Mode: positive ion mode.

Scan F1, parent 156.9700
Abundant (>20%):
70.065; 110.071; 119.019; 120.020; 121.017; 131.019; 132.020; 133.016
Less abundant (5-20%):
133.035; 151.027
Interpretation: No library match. No formula scored well. Retention time: 15 s.

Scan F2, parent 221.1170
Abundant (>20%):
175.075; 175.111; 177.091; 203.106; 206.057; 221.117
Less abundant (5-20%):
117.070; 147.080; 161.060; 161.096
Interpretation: C13H17O3+; most likely C13H16O3 as [M+H]+. No structure assigned. Retention time: 135 s.
Peaks:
  117.070: C9H9+
  147.080: C10H11O+ (loss of C3H6O2)
  161.060: C10H9O2+ (loss of C3H8O)
  161.096: C11H13O+ (loss of C2H4O2)
  175.075: C11H11O2+ (loss of C2H6O)
  175.111: C12H15O+ (loss of CH2O2)
  177.091: C11H13O2+ (loss of C2H4O)
  203.106: C13H15O2+ (loss of H2O)
  221.117: precursor
Possible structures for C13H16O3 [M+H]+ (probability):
  3-(7-methoxy-2-methyl-1-benzofuran-5-yl)propan-1-ol, COc1cc(CCCO)cc2cc(C)oc12 14%
  not listed 86%

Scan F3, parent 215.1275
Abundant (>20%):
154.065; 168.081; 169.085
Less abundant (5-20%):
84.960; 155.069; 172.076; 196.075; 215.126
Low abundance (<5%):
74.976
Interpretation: Best ion formula, uncertain: C11H19O4+. This ion alone may not settle the call. Much of the strong signal is not assigned to this ion. Retention time: 119 s.

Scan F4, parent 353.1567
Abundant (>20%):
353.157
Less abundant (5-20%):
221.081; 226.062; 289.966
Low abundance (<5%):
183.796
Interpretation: Best ion formula, uncertain: C16H26NaO7+. Retention time: 135 s.

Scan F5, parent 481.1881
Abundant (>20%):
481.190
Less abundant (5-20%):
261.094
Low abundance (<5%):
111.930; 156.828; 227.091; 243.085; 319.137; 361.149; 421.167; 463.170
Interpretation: C18H34NaO13+; most likely C18H34O13 as [M+Na]+. No structure assigned. This scan alone may not settle the call. Retention time: 24 s.
Peaks:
  227.091: C11H15O5+
  243.085: C11H15O6+
  261.094: C9H18NaO7+
  319.137: C12H24NaO8+
  361.149: C16H25O9+
  421.167: C16H30NaO11+ (loss of C2H4O2)
  481.190: precursor

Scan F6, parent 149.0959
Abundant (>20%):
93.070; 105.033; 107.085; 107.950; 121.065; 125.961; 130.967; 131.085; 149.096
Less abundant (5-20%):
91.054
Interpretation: The ion is C10H13O+. Retention time: 121 s.
Peaks:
  91.054: C7H7+ (loss of C3H6O)
  93.070: C7H9+ (loss of C3H4O)
  105.033: C7H5O+ (loss of C3H8)
  107.085: C8H11+ (loss of C2H2O)
  121.065: C8H9O+ (loss of C2H4)
  131.085: C10H11+ (loss of H2O)
  149.096: precursor

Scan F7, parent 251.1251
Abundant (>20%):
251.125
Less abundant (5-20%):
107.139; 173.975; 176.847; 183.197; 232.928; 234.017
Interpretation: Best ion formula, uncertain: C12H20NaO4+. This ion alone may not settle the call. Retention time: 60 s.

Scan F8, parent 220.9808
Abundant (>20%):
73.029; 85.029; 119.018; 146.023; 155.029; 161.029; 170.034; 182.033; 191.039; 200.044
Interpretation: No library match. No formula scored well. Retention time: 15 s.

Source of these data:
Sample origin: Homo sapiens
Instrument: Q Exactive
Study design: Human stool metabolomics from healthy adults sampled at baseline and during sleep restriction or sleep loss. Samples were collected at two visits, with repeated injections of each sample. Blanks, wash runs and a standard mix serve as controls.
Extract: ethanol-water (9:1)
Material: stool
Time: visit 1
Treatment: baseline (normal sleep)
Method: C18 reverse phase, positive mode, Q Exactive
Dataset: ONR Primary - Stool
